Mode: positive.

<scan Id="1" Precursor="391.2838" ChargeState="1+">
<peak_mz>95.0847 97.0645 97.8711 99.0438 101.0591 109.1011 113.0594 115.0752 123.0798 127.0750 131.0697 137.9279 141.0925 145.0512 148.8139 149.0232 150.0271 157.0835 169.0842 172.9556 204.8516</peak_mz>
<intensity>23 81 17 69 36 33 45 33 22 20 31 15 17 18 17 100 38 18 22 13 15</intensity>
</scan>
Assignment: Ion C24H39O4+, likely [M+H]+ of C24H38O4; structure open. Estimated probability 0.77. RT = 10.4 min.
Fragment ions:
  95.0847: C7H11+
  97.0645: C6H9O+
  99.0438: C5H7O2+
  101.0591: C5H9O2+
  109.1011: C8H13+
  113.0594: C6H9O2+
  115.0752: C6H11O2+
  123.0798: C8H11O+
  127.0750: C7H11O2+
  131.0697: C6H11O3+
  149.0232: C8H5O3+

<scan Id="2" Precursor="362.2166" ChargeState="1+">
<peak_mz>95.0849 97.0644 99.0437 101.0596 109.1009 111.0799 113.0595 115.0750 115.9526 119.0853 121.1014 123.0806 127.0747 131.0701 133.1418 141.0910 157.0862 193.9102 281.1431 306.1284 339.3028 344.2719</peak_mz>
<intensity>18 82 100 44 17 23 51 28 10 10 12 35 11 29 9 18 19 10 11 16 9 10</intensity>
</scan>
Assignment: Ion C17H32NO7+, likely [M+NH4]+ of C17H28O7; structure open. Estimated probability 0.78. RT = 10.5 min.
Fragment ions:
  95.0849: C7H11+
  97.0644: C6H9O+
  99.0437: C5H7O2+
  101.0596: C5H9O2+
  109.1009: C8H13+
  111.0799: C7H11O+
  113.0595: C6H9O2+
  115.0750: C6H11O2+
  119.0853: C9H11+
  121.1014: C9H13+
  123.0806: C8H11O+
  127.0747: C7H11O2+
  131.0701: C6H11O3+
  141.0910: C8H13O2+
  157.0862: C8H13O3+

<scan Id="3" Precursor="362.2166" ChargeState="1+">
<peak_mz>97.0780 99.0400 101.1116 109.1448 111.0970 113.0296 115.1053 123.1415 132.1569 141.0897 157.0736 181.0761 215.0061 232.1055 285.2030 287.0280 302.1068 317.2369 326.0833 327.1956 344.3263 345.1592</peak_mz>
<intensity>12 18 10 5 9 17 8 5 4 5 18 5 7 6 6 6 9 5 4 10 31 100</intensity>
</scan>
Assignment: Ion formula C17H32NO7+; adduct and structure open. A better scan would help confirm this. RT = 10.5 min

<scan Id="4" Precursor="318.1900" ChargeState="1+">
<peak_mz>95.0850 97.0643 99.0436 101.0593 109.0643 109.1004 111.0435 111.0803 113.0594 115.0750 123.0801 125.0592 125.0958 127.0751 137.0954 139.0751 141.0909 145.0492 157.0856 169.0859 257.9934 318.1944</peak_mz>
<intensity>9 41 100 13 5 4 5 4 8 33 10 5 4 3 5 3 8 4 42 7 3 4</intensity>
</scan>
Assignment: Ion C15H28NO6+, likely [M+NH4]+ of C15H24O6; structure open. Estimated probability 0.87. RT = 10.5 min.
Fragment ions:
  95.0850: C7H11+
  97.0643: C6H9O+
  99.0436: C5H7O2+
  101.0593: C5H9O2+
  109.0643: C7H9O+
  111.0435: C6H7O2+
  113.0594: C6H9O2+
  115.0750: C6H11O2+
  123.0801: C8H11O+ (C7H17NO5 lost)
  125.0592: C7H9O2+ (C8H19NO4 lost)
  125.0958: C8H13O+ (C7H15NO5 lost)
  137.0954: C9H13O+ (C6H15NO5 lost)
  141.0909: C8H13O2+ (C7H15NO4 lost)
  145.0492: C6H9O4+ (C9H19NO2 lost)
  157.0856: C8H13O3+ (C7H15NO3 lost)
  169.0859: C9H13O3+ (C6H15NO3 lost)
  318.1944: C15H28NO6+ precursor
Ranked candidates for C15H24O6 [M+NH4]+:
  CC=COC1C(C2COC(C)(C)O2)OC2OC(C)(C)OC21 (11%)
  something else (89%)

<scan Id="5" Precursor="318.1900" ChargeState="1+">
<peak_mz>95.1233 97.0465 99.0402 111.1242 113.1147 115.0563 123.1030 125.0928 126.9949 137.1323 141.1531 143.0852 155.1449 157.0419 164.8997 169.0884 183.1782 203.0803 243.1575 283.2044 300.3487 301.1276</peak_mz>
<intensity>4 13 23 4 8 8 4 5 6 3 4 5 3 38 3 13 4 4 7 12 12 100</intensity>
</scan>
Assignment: Ion formula C15H28NO6+; adduct and structure open. A better scan would help confirm this. Much of the strong signal is not assigned to this ion. RT = 10.5 min

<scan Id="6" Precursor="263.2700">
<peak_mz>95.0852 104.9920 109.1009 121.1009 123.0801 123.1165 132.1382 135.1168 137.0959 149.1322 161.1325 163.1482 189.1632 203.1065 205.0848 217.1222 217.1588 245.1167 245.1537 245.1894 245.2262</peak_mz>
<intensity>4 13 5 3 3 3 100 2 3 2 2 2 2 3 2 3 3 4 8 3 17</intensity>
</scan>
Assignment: Best ion formula, uncertain: C14H35N2O2+. Estimated probability 0.74. RT = 10.5 min.
Fragment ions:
  95.0852: C7H11+ (C7H24N2O2 lost)
  109.1009: C8H13+ (C6H22N2O2 lost)
  132.1382: C7H18NO+ (C7H17NO lost)

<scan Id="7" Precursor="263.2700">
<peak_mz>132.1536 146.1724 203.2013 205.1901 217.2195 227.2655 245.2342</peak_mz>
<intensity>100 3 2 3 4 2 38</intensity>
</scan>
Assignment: Best ion formula, uncertain: C14H35N2O2+. A better scan would help confirm this. Much of the strong signal is not assigned to this ion. RT = 10.5 min

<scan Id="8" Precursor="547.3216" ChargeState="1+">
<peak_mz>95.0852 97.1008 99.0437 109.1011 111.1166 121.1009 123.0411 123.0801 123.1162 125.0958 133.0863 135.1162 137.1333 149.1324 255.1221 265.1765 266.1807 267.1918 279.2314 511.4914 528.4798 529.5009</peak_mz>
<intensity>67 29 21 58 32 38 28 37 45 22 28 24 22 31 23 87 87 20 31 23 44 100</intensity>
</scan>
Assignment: Small ions: 149.1324 C11H17+, 135.1162 C10H15+, 133.0863 C6H13O3+, 125.0958 C8H13O+, 123.1162 C9H15+, 123.0801 C8H11O+, 121.1009 C9H13+, 111.1166 C8H15+, 109.1011 C8H13+, 97.1008 C7H13+, 95.0852 C7H11+. Commonly read as 133.0863 (polyethylene glycol unit), though other structures fit. RT = 10.6 min

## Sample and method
Organism: Homo sapiens
MS platform: LTQ Velos ETD
Sample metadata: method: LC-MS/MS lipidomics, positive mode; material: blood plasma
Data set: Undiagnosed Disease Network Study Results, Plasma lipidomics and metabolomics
